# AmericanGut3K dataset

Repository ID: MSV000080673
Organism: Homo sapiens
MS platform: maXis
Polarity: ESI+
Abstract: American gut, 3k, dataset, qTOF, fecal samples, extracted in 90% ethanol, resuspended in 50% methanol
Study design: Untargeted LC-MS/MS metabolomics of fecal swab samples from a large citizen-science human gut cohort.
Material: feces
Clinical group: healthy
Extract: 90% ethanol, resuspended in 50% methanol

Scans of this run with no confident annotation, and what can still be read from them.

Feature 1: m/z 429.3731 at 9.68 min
85.1004 16
95.0845 14
109.1009 14
137.0964 19
149.0959 43 C10H13O+
163.1111 74 C11H15O+
164.0835 58 C10H12O2+•
165.0905 507 C10H13O2+
166.0947 66
175.1122 16
177.0909 62 C11H13O2+
191.1073 36
201.1265 16
205.1221 77 C13H17O2+
219.1374 35 C14H19O2+
233.1534 19
247.1664 17
289.2165 19
373.3088 14
427.3017 30
427.3979 16
429.3726 999 precursor
Annotation: Likely formula C29H48O2 ([M+H]+, ion C29H49O2+). Likely class: Prenol lipids. Confidence 0.73.
Possible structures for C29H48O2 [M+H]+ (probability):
  C=C(C)CCCC(C)CCCC(C)CCCC1(C)CCc2c(C)c(O)c(C)c(C)c2O1 (0.30)
  C=C(C)C(CCC(C)CCCC(C)C)CCC1(C)CCc2c(C)c(O)c(C)c(C)c2O1 (0.03)
  something else (0.67)

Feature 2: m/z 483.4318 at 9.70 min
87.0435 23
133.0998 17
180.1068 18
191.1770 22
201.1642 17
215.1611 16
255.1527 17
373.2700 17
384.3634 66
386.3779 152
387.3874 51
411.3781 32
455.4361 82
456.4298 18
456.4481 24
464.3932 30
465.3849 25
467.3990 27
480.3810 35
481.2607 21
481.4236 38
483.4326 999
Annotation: Mass differences fit CO to 455.4361. By mass alone: 87.0435 C4H7O2+.

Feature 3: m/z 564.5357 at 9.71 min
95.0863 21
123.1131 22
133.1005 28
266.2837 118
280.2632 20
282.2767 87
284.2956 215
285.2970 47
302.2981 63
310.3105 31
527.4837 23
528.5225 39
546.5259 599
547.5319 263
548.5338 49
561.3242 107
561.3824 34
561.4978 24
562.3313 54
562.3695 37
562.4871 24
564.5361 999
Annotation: The ion is C36H70NO3+. A better scan would help confirm this.

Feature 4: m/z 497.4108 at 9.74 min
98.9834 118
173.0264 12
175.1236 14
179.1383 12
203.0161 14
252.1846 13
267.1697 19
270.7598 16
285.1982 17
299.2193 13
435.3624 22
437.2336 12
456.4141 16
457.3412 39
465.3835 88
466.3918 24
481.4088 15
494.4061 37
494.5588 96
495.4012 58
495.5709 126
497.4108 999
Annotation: Mass differences fit CH4O to 465.3835.

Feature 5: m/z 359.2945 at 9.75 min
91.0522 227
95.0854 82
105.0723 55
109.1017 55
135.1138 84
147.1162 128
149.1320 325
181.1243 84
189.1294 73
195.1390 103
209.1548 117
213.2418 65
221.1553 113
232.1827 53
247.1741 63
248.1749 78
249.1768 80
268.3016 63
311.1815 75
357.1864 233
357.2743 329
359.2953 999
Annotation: Ion formula probably C24H39O2+.

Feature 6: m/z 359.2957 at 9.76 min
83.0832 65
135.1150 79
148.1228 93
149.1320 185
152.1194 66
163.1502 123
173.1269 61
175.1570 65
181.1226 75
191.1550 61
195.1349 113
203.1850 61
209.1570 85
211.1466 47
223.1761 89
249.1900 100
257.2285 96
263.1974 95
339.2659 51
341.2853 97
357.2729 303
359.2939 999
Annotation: Ion formula probably C24H39O2+. A better scan would help confirm this.

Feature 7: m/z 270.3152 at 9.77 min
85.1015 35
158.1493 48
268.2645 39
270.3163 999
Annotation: Ion formula probably C18H40N+.

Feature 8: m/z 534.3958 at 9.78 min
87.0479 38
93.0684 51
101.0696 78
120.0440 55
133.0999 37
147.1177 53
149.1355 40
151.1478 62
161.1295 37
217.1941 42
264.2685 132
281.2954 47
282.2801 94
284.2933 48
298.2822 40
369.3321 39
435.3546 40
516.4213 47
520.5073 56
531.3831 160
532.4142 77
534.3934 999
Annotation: By mass alone: 151.1478 C11H19+.

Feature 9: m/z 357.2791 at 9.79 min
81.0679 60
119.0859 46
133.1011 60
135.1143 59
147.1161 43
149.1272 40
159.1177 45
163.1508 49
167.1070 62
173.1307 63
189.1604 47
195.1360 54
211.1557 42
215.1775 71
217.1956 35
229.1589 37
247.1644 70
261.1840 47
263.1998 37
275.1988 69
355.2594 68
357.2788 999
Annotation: The ion is C24H37O2+.

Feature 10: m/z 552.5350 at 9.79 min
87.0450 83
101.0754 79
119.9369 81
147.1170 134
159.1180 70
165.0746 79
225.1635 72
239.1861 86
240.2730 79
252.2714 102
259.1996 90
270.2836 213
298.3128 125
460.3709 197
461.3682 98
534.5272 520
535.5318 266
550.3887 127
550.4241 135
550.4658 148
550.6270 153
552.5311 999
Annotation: The ion is C35H70NO3+.

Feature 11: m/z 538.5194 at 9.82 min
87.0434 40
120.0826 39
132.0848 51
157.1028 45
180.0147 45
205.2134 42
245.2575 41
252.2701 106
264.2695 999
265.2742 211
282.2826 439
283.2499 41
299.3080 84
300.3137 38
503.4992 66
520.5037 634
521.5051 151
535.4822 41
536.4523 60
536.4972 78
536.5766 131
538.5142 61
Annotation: The ion is C34H68NO3+. A better scan would help confirm this.

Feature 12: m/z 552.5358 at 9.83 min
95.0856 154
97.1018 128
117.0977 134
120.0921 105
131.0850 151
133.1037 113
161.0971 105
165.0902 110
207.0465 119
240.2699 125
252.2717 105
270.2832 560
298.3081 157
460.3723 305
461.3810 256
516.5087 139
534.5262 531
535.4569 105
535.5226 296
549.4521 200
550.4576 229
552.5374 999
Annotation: By mass alone: 131.0850 C10H11+, 95.0856 C7H11+.

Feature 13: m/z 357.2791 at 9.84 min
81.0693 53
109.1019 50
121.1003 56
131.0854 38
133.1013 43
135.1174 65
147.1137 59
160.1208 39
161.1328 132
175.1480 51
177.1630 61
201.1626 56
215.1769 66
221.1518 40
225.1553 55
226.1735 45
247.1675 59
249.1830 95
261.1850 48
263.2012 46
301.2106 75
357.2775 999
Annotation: The ion is C24H37O2+.

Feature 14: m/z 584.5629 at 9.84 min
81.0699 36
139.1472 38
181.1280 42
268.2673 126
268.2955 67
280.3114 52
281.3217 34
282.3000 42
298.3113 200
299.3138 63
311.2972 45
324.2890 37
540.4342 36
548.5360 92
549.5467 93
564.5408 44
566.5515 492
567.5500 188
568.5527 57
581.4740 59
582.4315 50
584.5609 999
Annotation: Ion formula probably C36H74NO4+.

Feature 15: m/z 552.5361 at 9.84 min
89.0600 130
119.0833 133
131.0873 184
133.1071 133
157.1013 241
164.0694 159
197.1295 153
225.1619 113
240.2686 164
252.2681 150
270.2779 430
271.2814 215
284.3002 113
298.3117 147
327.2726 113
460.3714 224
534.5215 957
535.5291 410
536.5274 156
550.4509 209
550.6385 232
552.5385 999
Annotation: By mass alone: 157.1013 C12H13+, 89.0600 C4H9O2+.

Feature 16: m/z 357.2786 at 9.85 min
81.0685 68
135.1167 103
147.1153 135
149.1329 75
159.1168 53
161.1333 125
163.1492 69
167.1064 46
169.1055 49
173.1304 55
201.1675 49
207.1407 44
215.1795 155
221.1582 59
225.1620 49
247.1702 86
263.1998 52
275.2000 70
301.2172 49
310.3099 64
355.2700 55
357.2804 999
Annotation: By mass alone: 167.1064 C10H15O2+, 159.1168 C12H15+, 135.1167 C10H15+.

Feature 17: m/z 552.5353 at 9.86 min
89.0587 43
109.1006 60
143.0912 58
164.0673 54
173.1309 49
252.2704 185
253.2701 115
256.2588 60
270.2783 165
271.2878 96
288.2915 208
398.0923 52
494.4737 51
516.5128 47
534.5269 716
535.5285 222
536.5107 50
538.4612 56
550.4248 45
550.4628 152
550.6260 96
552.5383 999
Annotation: By mass alone: 109.1006 C8H13+.

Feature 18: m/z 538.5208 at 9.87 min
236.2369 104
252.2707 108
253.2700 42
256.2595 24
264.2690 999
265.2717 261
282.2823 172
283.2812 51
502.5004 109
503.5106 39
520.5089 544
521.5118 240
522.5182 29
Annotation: The ion is C34H68NO3+. A better scan would help confirm this.

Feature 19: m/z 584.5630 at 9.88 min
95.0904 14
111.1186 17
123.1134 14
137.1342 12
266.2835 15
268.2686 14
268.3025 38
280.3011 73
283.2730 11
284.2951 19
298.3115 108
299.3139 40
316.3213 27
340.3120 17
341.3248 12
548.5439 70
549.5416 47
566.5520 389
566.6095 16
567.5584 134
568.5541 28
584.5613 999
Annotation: The ion is C36H74NO4+. A better scan would help confirm this.

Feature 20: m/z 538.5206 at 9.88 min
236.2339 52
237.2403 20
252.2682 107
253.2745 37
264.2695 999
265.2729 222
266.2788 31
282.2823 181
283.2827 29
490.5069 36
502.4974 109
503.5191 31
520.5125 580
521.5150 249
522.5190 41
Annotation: The ion is C34H68NO3+. A better scan would help confirm this.

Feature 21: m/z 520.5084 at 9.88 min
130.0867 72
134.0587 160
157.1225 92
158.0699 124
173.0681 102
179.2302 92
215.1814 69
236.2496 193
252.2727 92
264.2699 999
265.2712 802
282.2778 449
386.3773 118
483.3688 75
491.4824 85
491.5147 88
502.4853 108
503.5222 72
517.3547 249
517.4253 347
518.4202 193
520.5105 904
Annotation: The ion is C34H66NO2+.

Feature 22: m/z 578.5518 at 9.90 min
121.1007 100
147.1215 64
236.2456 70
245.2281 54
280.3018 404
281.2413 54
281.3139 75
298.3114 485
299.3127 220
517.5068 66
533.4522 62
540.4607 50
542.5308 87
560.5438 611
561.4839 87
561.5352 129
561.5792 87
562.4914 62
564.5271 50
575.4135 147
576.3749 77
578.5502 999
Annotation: Ion formula probably C37H72NO3+.
